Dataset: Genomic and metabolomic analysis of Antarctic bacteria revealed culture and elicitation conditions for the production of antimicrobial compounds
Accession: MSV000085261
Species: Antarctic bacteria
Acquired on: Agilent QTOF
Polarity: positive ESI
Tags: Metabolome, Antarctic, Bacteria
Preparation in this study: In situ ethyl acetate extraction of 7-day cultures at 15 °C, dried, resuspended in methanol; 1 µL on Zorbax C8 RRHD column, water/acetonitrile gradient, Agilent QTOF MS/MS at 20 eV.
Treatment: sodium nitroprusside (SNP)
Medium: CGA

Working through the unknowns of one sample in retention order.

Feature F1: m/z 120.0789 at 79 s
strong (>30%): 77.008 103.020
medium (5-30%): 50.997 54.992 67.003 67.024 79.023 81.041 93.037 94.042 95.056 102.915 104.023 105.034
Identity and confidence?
Tentative composition C6H11NNa+. Another ion of the same compound would help confirm this.

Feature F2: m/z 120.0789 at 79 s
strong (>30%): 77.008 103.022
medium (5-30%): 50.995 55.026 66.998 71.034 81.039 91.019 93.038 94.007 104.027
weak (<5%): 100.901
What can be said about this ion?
Tentative composition C6H11NNa+. Another ion of the same compound would help confirm this. Much of the strong signal is not assigned to this ion.

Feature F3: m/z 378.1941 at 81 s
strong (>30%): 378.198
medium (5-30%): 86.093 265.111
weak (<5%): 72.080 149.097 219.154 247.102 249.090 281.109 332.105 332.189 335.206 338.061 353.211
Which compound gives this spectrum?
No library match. No confident formula. Losses from the precursor: CH2O2 to 332.189. By mass alone: 72.080 C4H10N+.

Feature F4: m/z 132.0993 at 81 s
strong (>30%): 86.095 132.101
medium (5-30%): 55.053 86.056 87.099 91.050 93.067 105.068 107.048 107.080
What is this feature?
Ion C6H14NO2+, likely [M+H]+ of C6H13NO2; structure open. Class: Carboxylic acids and derivatives.
Fragment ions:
- 55.053 C4H7+ loss of C2H7NO2
- 86.095 C5H12N+ loss of CH2O2
- 132.101 precursor
Possible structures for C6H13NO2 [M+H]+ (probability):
- Leucine, CC(C)CC(N)C(=O)O, p=0.14
- none of these, p=0.86

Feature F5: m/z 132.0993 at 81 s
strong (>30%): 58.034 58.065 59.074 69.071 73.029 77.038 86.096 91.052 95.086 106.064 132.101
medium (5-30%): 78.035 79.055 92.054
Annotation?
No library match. No confident formula. By mass alone: 58.065 C3H8N+.

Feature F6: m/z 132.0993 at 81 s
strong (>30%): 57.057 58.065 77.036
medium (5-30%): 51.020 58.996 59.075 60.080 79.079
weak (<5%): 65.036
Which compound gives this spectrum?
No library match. No confident formula. By mass alone: 60.080 C3H10N+, 58.065 C3H8N+.

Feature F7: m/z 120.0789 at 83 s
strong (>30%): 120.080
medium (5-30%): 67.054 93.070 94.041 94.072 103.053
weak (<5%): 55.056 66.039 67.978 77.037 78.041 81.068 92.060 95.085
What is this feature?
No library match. No confident formula. Losses from the precursor: NH3 to 103.053.

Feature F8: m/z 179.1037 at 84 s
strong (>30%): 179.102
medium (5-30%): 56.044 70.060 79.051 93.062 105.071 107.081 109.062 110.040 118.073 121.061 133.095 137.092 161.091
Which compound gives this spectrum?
Tentative composition C9H16NaO2+.

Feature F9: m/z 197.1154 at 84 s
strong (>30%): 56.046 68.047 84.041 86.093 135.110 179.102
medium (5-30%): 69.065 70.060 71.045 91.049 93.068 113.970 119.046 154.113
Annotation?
Tentative composition C11H17O3+. This scan alone may not settle the call. Much of the strong signal is not assigned to this ion.

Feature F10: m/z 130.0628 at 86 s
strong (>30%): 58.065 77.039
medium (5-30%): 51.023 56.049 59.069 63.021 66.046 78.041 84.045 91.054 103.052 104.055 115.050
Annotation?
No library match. No confident formula. By mass alone: 91.054 C7H7+, 84.045 C4H6NO+, 77.039 C6H5+, 58.065 C3H8N+, 56.049 C3H6N+.

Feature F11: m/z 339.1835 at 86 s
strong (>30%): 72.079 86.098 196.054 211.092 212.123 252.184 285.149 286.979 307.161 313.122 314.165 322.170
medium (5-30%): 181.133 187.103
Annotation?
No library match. No confident formula. By mass alone: 72.079 C4H10N+.

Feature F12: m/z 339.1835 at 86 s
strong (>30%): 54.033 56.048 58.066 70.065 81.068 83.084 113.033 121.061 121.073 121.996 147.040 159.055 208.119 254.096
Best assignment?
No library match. No confident formula. By mass alone: 113.033 C4H5N2O2+, 83.084 C6H11+, 70.065 C4H8N+, 58.066 C3H8N+, 56.048 C3H6N+, 54.033 C3H4N+.

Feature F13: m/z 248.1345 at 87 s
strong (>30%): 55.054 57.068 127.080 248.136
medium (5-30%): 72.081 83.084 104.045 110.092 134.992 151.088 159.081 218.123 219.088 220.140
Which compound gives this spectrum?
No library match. No confident formula. Losses from the precursor: CO to 220.140, CH2O to 218.123. By mass alone: 72.081 C4H10N+, 57.068 C4H9+, 55.054 C4H7+.

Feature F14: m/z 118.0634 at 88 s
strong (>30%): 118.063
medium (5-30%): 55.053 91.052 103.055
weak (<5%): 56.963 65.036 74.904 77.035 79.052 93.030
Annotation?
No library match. No confident formula. Losses from the precursor: HCN to 91.052. By mass alone: 55.053 C4H7+.

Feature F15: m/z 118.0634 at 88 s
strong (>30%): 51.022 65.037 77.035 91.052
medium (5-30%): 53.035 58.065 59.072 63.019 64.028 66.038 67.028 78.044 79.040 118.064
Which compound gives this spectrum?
The ion is C8H8N+. This scan alone may not settle the call.

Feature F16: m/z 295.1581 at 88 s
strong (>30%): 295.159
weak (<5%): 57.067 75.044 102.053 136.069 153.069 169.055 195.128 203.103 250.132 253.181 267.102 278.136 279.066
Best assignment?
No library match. No confident formula. By mass alone: 102.053 C4H8NO2+, 75.044 C3H7O2+.

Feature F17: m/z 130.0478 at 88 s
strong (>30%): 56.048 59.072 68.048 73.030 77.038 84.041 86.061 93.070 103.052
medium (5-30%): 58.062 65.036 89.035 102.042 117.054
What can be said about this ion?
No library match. No confident formula. Losses from the precursor: CH2O2 to 84.041, C2H2O3 to 56.048. By mass alone: 56.048 C3H6N+.

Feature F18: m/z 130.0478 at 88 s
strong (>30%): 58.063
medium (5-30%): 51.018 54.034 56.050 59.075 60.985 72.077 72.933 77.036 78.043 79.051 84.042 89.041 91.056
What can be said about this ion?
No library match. No confident formula.

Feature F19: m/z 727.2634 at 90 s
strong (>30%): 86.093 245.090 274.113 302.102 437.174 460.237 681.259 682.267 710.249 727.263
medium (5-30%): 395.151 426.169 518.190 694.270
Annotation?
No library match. Ranked ion formulas (unconfirmed): C36H43N2O14+ (87% of fragment height). Losses from the precursor: CH2O2 to 681.259.

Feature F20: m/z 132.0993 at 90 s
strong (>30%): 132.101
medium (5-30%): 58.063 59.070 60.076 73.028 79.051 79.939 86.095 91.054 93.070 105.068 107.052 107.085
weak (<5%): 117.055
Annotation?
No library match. No confident formula. Losses from the precursor: CH2O2 to 86.095. By mass alone: 86.095 C5H12N+, 73.028 C3H5O2+, 58.063 C3H8N+.

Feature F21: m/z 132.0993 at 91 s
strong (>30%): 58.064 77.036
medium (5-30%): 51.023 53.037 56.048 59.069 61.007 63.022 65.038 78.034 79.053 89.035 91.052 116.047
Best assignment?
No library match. No confident formula. By mass alone: 58.064 C3H8N+, 56.048 C3H6N+.

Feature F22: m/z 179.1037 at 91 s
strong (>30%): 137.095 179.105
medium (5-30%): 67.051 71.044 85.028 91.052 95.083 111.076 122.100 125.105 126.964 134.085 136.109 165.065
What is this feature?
Tentative composition C9H16NaO2+.

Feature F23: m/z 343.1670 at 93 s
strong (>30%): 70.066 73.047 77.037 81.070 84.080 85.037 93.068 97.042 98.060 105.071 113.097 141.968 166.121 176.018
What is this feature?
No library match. No confident formula. By mass alone: 84.080 C5H10N+, 70.066 C4H8N+.

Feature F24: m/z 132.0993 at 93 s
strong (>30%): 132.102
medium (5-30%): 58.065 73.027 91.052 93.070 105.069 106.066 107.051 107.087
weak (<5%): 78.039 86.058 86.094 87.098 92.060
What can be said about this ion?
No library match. No confident formula. Losses from the precursor: CH2O2 to 86.094, C2H6O to 86.058. By mass alone: 73.027 C3H5O2+, 58.065 C3H8N+.

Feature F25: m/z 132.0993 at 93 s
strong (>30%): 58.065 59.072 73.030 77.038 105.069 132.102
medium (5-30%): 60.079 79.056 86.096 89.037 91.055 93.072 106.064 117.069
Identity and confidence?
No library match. No confident formula. By mass alone: 86.096 C5H12N+, 60.079 C3H10N+, 58.065 C3H8N+.

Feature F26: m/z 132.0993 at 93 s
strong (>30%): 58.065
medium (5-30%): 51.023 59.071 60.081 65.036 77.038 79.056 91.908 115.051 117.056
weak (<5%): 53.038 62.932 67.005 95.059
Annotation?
Ion C6H14NO2+, likely [M+H]+ of C6H13NO2; structure open.
Fragment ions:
- 51.023 C4H3+ loss of C2H11NO2
- 53.038 C4H5+ loss of C2H9NO2
- 58.065 C3H8N+ loss of C3H6O2
- 60.081 C3H10N+ loss of C3H4O2
Possible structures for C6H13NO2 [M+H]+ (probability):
- Alanine betaine, CC(C(=O)[O-])[N+](C)(C)C, p=0.10
- none of these, p=0.90

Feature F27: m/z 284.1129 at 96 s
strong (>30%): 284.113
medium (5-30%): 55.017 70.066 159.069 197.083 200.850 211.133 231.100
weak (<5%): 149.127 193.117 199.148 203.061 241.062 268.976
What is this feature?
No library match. No confident formula. By mass alone: 70.066 C4H8N+, 55.017 C3H3O+.

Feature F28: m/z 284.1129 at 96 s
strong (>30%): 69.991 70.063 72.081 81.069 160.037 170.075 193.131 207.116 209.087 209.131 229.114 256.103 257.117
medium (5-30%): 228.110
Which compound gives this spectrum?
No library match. No confident formula. By mass alone: 72.081 C4H10N+, 70.063 C4H8N+.

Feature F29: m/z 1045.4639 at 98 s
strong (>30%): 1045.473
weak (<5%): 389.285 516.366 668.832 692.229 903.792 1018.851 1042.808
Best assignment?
Ion C46H77O26+, likely [2M+H]+ of C23H38O13; structure open. Class: Carboxylic acids and derivatives. Another ion of the same compound would help confirm this.
